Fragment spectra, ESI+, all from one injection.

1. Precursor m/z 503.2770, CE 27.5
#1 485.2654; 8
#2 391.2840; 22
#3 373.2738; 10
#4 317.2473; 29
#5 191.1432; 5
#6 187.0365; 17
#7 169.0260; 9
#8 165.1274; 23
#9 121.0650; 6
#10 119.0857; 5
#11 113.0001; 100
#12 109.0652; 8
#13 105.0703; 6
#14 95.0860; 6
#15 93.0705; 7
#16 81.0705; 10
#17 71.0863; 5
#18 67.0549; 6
Tentative formulas, best first: C25H44O8P+ 0.86; C30H40NaO5+ 0.11. If right, neutral C25H43O8P, [M+H]+. Under C25H44O8P+: fragments: 485.2654 C25H42O7P+, 391.2840 C24H39O4+, 373.2738 C24H37O3+, 317.2473 C21H33O2+, 191.1432 C13H19O+, 187.0365 C4H12O6P+, 169.0260 C4H10O5P+, 165.1274 C11H17O+, 121.0650 C8H9O+, 119.0857 C9H11+, 113.0001 CH6O4P+, 109.0652 C7H9O+, 105.0703 C8H9+, 95.0860 C7H11+, 93.0705 C7H9+, 81.0705 C6H9+, 71.0863 C5H11+, 67.0549 C5H7+. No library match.

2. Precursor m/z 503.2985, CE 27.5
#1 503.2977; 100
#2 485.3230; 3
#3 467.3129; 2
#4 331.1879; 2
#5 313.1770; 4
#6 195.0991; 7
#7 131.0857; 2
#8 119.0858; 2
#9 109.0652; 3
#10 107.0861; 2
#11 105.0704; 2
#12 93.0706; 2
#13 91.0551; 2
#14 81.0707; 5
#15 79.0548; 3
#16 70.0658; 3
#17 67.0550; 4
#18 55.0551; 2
By mass alone: 131.0857 C10H11+, 119.0858 C9H11+, 109.0652 C7H9O+, 107.0861 C8H11+, 105.0704 C8H9+, 79.0548 C6H7+. No formula scored well. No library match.

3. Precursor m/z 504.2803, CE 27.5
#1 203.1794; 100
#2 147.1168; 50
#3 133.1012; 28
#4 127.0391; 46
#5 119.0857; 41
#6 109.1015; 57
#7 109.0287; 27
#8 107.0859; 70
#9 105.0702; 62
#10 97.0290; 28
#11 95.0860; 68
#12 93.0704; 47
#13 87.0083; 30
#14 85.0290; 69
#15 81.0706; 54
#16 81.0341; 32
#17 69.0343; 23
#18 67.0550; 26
Ion formula probably C24H42NO10+. The call may need more than this one scan.
Fragment ions: m/z 203.1794 C15H23+; m/z 147.1168 C11H15+; m/z 133.1012 C10H13+; m/z 127.0391 C6H7O3+; m/z 119.0857 C9H11+; m/z 109.1015 C8H13+; m/z 109.0287 C6H5O2+; m/z 107.0859 C8H11+; m/z 105.0702 C8H9+; m/z 97.0290 C5H5O2+; m/z 95.0860 C7H11+; m/z 93.0704 C7H9+; m/z 87.0083 C3H3O3+; m/z 85.0290 C4H5O2+; m/z 81.0706 C6H9+; m/z 81.0341 C5H5O+; m/z 69.0343 C4H5O+; m/z 67.0550 C5H7+

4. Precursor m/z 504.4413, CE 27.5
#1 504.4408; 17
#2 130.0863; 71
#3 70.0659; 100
Ion formula probably C32H58NO3+.
Candidates for C32H57NO3 [M+H]+, with the chance of each: CCCCCCCCCCCCCCCCC=CCCC=CCCCC(=O)N1CCCC1C(=O)OC (in silico) 0.10; something else 0.90
Fragment ions: m/z 504.4408 C32H58NO3+ precursor; m/z 130.0863 C6H12NO2+; m/z 70.0659 C4H8N+

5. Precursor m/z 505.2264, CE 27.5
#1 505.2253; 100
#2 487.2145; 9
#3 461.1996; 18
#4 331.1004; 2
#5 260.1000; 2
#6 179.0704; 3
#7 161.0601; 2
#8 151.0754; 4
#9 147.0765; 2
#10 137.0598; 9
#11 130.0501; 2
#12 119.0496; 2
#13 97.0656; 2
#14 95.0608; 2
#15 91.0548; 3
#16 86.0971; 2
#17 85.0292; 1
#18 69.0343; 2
By mass alone: 147.0765 C5H11N2O3+, 137.0598 C8H9O2+, 130.0501 C5H8NO3+, 95.0608 C5H7N2+, 91.0548 C7H7+. Commonly read as 91.0548 (benzyl or tropylium), though other structures fit. No formula scored well. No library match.

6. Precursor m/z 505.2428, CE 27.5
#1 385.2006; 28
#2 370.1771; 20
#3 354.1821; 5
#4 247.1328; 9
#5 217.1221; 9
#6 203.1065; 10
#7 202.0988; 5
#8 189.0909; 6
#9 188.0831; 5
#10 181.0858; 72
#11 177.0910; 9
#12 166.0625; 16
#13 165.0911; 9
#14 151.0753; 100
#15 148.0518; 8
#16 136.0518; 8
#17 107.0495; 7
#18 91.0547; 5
Tentatively COc1ccc(CC(COC(C)=O)C(COC(C)=O)Cc2cc(OC)c(OC)c(OC)c2)cc1OC (C27H36O9, [M+H]+).
Candidates for C27H36O9 [M+H]+, with the chance of each: COc1ccc(CC(COC(C)=O)C(COC(C)=O)Cc2cc(OC)c(OC)c(OC)c2)cc1OC 0.60; something else 0.40
Fragment ions: m/z 385.2006 C23H29O5+ (C4H8O4 lost); m/z 370.1771 C22H26O5+•; m/z 247.1328 C15H19O3+; m/z 217.1221 C14H17O2+; m/z 203.1065 C13H15O2+; m/z 189.0909 C12H13O2+; m/z 181.0858 C10H13O3+; m/z 177.0910 C11H13O2+; m/z 166.0625 C9H10O3+•; m/z 165.0911 C10H13O2+; m/z 151.0753 C9H11O2+; m/z 107.0495 C7H7O+; m/z 91.0547 C7H7+

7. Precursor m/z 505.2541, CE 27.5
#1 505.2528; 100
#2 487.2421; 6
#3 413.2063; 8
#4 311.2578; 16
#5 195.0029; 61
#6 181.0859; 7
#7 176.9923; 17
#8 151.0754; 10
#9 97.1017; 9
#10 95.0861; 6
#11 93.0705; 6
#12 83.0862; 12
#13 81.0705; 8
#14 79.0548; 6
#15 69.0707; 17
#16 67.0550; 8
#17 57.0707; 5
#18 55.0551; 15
Likely formula C22H43O9P ([M+Na]+, ion C22H43NaO9P+). Class: Glycerophospholipids.
Fragment ions: m/z 505.2528 C22H43NaO9P+ precursor; m/z 413.2063 C19H35NaO6P+ (C3H8O3 lost); m/z 311.2578 C19H35O3+ (C3H8NaO6P lost); m/z 195.0029 C3H9NaO6P+; m/z 181.0859 C10H13O3+; m/z 176.9923 C3H7NaO5P+; m/z 151.0754 C9H11O2+; m/z 97.1017 C7H13+; m/z 95.0861 C7H11+; m/z 93.0705 C7H9+; m/z 83.0862 C6H11+; m/z 81.0705 C6H9+; m/z 79.0548 C6H7+; m/z 69.0707 C5H9+; m/z 67.0550 C5H7+; m/z 57.0707 C4H9+; m/z 55.0551 C4H7+

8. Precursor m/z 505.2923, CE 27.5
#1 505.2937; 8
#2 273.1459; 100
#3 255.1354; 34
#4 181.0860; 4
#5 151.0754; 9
Tentative formulas, best first: C30H42NaO5+ 0.14. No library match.

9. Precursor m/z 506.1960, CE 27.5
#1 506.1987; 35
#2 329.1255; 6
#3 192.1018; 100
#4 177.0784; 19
Tentative formulas, best first: C24H32N3O7S+ 0.19. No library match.

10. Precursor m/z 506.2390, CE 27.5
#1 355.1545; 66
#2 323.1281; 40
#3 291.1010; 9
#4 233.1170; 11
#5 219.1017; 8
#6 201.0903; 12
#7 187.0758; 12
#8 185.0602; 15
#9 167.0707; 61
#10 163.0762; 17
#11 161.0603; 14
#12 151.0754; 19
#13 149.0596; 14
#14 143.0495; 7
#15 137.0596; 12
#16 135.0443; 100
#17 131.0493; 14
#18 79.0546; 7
By mass alone: 167.0707 C9H11O3+, 79.0546 C6H7+. No formula scored well. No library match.

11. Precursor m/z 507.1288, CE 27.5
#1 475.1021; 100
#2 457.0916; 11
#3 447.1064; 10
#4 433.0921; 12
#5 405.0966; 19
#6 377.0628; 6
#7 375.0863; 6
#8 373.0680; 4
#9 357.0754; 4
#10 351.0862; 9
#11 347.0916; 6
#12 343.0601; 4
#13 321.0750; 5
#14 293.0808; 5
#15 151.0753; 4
Likely formula C27H22O10 ([M+H]+, ion C27H23O10+).
Fragment ions: m/z 475.1021 C26H19O9+ (CH4O lost); m/z 457.0916 C26H17O8+ (CH6O2 lost); m/z 433.0921 C24H17O8+ (C3H6O2 lost); m/z 405.0966 C23H17O7+ (C4H6O3 lost); m/z 375.0863 C22H15O6+ (C5H8O4 lost); m/z 357.0754 C22H13O5+ (C5H10O5 lost); m/z 351.0862 C20H15O6+ (C7H8O4 lost); m/z 347.0916 C21H15O5+ (C6H8O5 lost); m/z 343.0601 C21H11O5+ (C6H12O5 lost); m/z 293.0808 C18H13O4+; m/z 151.0753 C9H11O2+

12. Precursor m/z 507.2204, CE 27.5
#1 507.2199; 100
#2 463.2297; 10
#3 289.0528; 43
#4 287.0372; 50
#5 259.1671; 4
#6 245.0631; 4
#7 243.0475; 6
Likely formula C24H36O10 ([M+Na]+, ion C24H36NaO10+).
Fragment ions: m/z 507.2199 C24H36NaO10+ precursor; m/z 463.2297 C23H36NaO8+ (CO2 lost); m/z 289.0528 C9H14NaO9+; m/z 287.0372 C9H12NaO9+; m/z 259.1671 C15H24NaO2+; m/z 245.0631 C8H14NaO7+; m/z 243.0475 C8H12NaO7+

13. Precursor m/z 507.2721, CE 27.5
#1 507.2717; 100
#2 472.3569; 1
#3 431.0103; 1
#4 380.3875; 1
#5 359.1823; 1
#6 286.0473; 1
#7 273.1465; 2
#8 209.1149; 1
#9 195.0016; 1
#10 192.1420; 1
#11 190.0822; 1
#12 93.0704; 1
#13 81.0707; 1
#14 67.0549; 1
Ion formula probably C29H40NaO6+.
Fragment ions: m/z 507.2717 C29H40NaO6+ precursor; m/z 359.1823 C19H28NaO5+ (C10H12O lost); m/z 273.1465 C15H22NaO3+; m/z 209.1149 C10H18NaO3+; m/z 93.0704 C7H9+; m/z 81.0707 C6H9+; m/z 67.0549 C5H7+

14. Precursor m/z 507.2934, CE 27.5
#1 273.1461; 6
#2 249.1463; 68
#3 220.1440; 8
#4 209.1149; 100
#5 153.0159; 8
Tentative formulas, best first: C26H44NaO8+ 0.15. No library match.

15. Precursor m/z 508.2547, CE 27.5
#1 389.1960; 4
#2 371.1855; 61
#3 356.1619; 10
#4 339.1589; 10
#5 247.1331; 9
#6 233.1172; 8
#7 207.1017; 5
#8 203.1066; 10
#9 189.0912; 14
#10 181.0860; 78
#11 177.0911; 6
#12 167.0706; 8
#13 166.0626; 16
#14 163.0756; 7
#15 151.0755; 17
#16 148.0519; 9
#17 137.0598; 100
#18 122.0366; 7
Likely formula C26H34O9 ([M+NH4]+, ion C26H38NO9+).
Fragment ions: m/z 389.1960 C22H29O6+ (C4H9NO3 lost); m/z 371.1855 C22H27O5+ (C4H11NO4 lost); m/z 247.1331 C15H19O3+; m/z 233.1172 C14H17O3+; m/z 207.1017 C12H15O3+; m/z 203.1066 C13H15O2+; m/z 189.0912 C12H13O2+; m/z 181.0860 C10H13O3+; m/z 177.0911 C11H13O2+; m/z 167.0706 C9H11O3+; m/z 166.0626 C9H10O3+•; m/z 163.0756 C10H11O2+; m/z 151.0755 C9H11O2+; m/z 137.0598 C8H9O2+

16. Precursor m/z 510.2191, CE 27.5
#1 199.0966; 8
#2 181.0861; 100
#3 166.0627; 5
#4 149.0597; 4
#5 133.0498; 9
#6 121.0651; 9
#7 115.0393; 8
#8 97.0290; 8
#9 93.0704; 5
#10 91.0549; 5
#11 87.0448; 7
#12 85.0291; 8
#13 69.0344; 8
Likely formula C21H32O13 ([M+NH4]+, ion C21H36NO13+).
Fragment ions: m/z 199.0966 C10H15O4+; m/z 181.0861 C10H13O3+; m/z 149.0597 C9H9O2+; m/z 133.0498 C5H9O4+; m/z 121.0651 C8H9O+; m/z 115.0393 C5H7O3+; m/z 97.0290 C5H5O2+; m/z 93.0704 C7H9+; m/z 91.0549 C7H7+; m/z 87.0448 C4H7O2+; m/z 85.0291 C4H5O2+; m/z 69.0344 C4H5O+

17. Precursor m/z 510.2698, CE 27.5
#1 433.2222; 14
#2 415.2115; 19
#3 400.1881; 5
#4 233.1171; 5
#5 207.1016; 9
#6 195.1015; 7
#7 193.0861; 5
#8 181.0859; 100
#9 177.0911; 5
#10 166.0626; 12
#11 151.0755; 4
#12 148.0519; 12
[M+NH4]+ of C26H36O9; a weak lead is COc1cc(CC(CO)C(COC(C)=O)Cc2cc(OC)c(OC)c(OC)c2)cc(OC)c1OC or something close to it.
Candidates for C26H36O9 [M+NH4]+, with the chance of each: COc1cc(CC(CO)C(COC(C)=O)Cc2cc(OC)c(OC)c(OC)c2)cc(OC)c1OC 0.39; something else 0.61
Fragment ions: m/z 433.2222 C24H33O7+ (C2H7NO2 lost); m/z 415.2115 C24H31O6+ (C2H9NO3 lost); m/z 233.1171 C14H17O3+; m/z 207.1016 C12H15O3+; m/z 195.1015 C11H15O3+; m/z 193.0861 C11H13O3+; m/z 181.0859 C10H13O3+; m/z 177.0911 C11H13O2+; m/z 166.0626 C9H10O3+•; m/z 151.0755 C9H11O2+; m/z 148.0519 C9H8O2+•

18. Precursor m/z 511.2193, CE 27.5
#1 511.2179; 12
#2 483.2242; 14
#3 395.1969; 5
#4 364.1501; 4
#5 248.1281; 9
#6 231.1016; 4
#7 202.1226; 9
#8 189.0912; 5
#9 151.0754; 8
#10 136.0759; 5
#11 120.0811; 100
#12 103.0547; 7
Likely formula C26H30N4O7 ([M+H]+, ion C26H31N4O7+).
Fragment ions: m/z 511.2179 C26H31N4O7+ precursor; m/z 483.2242 C25H31N4O6+ (CO lost); m/z 395.1969 C23H27N2O4+ (C3H4N2O3 lost); m/z 364.1501 C17H22N3O6+ (C9H9NO lost); m/z 248.1281 C14H18NO3+; m/z 231.1016 C14H15O3+; m/z 202.1226 C13H16NO+; m/z 189.0912 C12H13O2+; m/z 151.0754 C9H11O2+; m/z 136.0759 C8H10NO+; m/z 120.0811 C8H10N+; m/z 103.0547 C8H7+

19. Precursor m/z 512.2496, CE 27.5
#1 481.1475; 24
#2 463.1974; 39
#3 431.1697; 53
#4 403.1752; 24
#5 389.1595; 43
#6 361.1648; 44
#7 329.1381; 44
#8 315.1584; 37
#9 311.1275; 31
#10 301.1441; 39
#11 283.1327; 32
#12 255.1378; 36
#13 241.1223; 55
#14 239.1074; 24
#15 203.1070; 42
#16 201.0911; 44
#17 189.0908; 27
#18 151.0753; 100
Ion formula probably C25H38NO10+.
Candidates for C25H34O10 [M+NH4]+, with the chance of each: COC(=O)C1CC(OC(C)=O)C(=O)C2C1(C)CCC1C(=O)OC(C3=CC(OC)OC3OC)CC12C 0.38; something else 0.62
Fragment ions: m/z 463.1974 C24H31O9+ (CH7NO lost); m/z 431.1697 C23H27O8+ (C2H11NO2 lost); m/z 403.1752 C22H27O7+ (C3H11NO3 lost); m/z 361.1648 C20H25O6+ (C5H13NO4 lost); m/z 301.1441 C18H21O4+; m/z 255.1378 C17H19O2+; m/z 241.1223 C16H17O2+; m/z 239.1074 C16H15O2+; m/z 203.1070 C13H15O2+; m/z 201.0911 C13H13O2+; m/z 189.0908 C12H13O2+; m/z 151.0753 C9H11O2+

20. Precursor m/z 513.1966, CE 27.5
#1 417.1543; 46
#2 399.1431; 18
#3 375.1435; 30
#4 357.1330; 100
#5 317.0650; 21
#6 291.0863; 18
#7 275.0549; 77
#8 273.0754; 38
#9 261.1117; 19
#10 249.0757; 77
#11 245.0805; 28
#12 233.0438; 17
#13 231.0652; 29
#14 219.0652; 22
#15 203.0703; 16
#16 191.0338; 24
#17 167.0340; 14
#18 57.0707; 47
Likely formula C24H32O12 ([M+H]+, ion C24H33O12+).
Fragment ions: m/z 417.1543 C22H25O8+ (C2H8O4 lost); m/z 399.1431 C22H23O7+ (C2H10O5 lost); m/z 375.1435 C20H23O7+ (C4H10O5 lost); m/z 291.0863 C15H15O6+; m/z 275.0549 C14H11O6+; m/z 273.0754 C15H13O5+; m/z 261.1117 C15H17O4+; m/z 249.0757 C13H13O5+; m/z 245.0805 C14H13O4+; m/z 233.0438 C12H9O5+; m/z 231.0652 C13H11O4+; m/z 219.0652 C12H11O4+; m/z 203.0703 C12H11O3+; m/z 191.0338 C10H7O4+; m/z 167.0340 C8H7O4+; m/z 57.0707 C4H9+

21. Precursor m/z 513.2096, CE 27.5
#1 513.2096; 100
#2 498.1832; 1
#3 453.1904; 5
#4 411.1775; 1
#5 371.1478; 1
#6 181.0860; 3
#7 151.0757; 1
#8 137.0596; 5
Likely formula C26H34O9 ([M+Na]+, ion C26H34NaO9+).
Candidates for C26H34O9 [M+Na]+, with the chance of each: COc1cc(CCC(CC(CCCc2cc(O)c(O)c(OC)c2)OC(C)=O)OC(C)=O)ccc1O (in silico) 0.12; COc1cc(CCC(CC(CCc2cc(OC)c(O)c(OC)c2)OC(C)=O)OC(C)=O)ccc1O 0.09; something else 0.79
Fragment ions: m/z 513.2096 C26H34NaO9+ precursor; m/z 453.1904 C26H29O7+ (H5NaO2 lost); m/z 411.1775 C22H28NaO6+ (C4H6O3 lost); m/z 371.1478 C19H24NaO6+ (C7H10O3 lost); m/z 181.0860 C10H13O3+; m/z 151.0757 C9H11O2+; m/z 137.0596 C8H9O2+

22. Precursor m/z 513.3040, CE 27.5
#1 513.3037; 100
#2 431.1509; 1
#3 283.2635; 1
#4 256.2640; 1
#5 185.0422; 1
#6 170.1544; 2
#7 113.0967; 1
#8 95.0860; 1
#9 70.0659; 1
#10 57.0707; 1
By mass alone: 170.1544 C10H20NO+, 113.0967 C7H13O+, 95.0860 C7H11+. No formula scored well. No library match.

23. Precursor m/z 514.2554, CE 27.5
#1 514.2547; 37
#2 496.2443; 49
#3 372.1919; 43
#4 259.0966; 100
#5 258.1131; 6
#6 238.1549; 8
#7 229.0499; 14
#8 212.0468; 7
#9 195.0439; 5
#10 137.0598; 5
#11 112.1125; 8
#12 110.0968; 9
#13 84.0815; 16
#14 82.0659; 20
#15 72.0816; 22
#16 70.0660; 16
Ion formula probably C27H36N3O7+.
Fragment ions: m/z 514.2547 C27H36N3O7+ precursor; m/z 496.2443 C27H34N3O6+ (H2O lost); m/z 372.1919 C20H26N3O4+ (C7H10O3 lost); m/z 259.0966 C15H15O4+; m/z 258.1131 C15H16NO3+; m/z 238.1549 C12H20N3O2+; m/z 229.0499 C13H9O4+; m/z 195.0439 C13H7O2+; m/z 137.0598 C8H9O2+; m/z 112.1125 C7H14N+; m/z 110.0968 C7H12N+; m/z 84.0815 C5H10N+; m/z 82.0659 C5H8N+; m/z 72.0816 C4H10N+; m/z 70.0660 C4H8N+

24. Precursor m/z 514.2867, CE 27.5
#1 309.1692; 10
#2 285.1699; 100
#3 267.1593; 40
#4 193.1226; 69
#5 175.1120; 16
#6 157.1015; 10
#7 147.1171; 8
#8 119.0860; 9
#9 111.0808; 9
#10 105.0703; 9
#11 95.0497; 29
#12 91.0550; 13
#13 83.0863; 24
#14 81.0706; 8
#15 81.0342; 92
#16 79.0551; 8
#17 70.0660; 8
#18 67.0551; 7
Likely formula C22H40O12 ([M+NH4]+, ion C22H44NO12+).
Fragment ions: m/z 267.1593 C15H23O4+; m/z 193.1226 C12H17O2+; m/z 175.1120 C12H15O+; m/z 157.1015 C12H13+; m/z 147.1171 C11H15+; m/z 119.0860 C9H11+; m/z 111.0808 C7H11O+; m/z 105.0703 C8H9+; m/z 95.0497 C6H7O+; m/z 91.0550 C7H7+; m/z 83.0863 C6H11+; m/z 81.0706 C6H9+; m/z 81.0342 C5H5O+; m/z 79.0551 C6H7+; m/z 67.0551 C5H7+

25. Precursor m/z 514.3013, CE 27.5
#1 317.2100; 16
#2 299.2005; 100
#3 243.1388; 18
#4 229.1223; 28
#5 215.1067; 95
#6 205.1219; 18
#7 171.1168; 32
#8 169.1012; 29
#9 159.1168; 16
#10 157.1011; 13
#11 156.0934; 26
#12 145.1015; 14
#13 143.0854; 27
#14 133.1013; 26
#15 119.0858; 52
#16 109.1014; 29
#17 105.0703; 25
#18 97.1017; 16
Likely formula C26H40O9 ([M+NH4]+, ion C26H44NO9+).
Fragment ions: m/z 243.1388 C16H19O2+; m/z 229.1223 C15H17O2+; m/z 215.1067 C14H15O2+; m/z 205.1219 C13H17O2+; m/z 171.1168 C13H15+; m/z 169.1012 C13H13+; m/z 159.1168 C12H15+; m/z 157.1011 C12H13+; m/z 156.0934 C12H12+•; m/z 145.1015 C11H13+; m/z 143.0854 C11H11+; m/z 133.1013 C10H13+; m/z 119.0858 C9H11+; m/z 109.1014 C8H13+; m/z 105.0703 C8H9+; m/z 97.1017 C7H13+

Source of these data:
Source given for the study: Rostellularia procumbens
Acquired on: Q Exactive
Data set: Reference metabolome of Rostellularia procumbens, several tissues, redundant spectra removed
